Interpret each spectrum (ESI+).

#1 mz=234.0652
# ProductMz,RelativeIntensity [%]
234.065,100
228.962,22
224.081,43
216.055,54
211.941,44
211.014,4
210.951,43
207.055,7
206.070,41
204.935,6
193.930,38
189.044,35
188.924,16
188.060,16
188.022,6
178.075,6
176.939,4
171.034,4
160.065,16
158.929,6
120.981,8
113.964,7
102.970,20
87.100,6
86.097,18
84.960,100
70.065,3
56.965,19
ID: Reads as calcium adduct ion (CaC7H16NO5+). Estimated probability 0.84. Retention time: 23 s.

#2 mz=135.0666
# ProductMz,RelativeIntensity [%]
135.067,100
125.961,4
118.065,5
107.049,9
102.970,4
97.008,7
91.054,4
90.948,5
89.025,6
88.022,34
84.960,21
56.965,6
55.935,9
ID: Ion formula probably C6H7N4+. The call may need more than this one scan. Retention time: 86 s.

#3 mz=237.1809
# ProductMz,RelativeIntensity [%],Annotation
213.996,6,
213.941,6,
204.979,3,
199.990,10,
195.969,5,
195.003,10,
191.951,2,
190.963,7,
186.968,8,
181.979,4,
172.952,15,
154.942,3,
126.022,15,
121.106,2,
120.102,100,C5H14NO2+
119.090,3,
118.086,4,C5H12NO2+
117.055,3,
102.092,6,C5H12NO+
100.112,2,
84.081,3,
84.045,3,
70.066,2,
ID: Ion formula probably C10H25N2O4+. Another ion of the same compound would help confirm this. Estimated probability 0.72. Retention time: 17 s.

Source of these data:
Sample metadata: a blank or control run
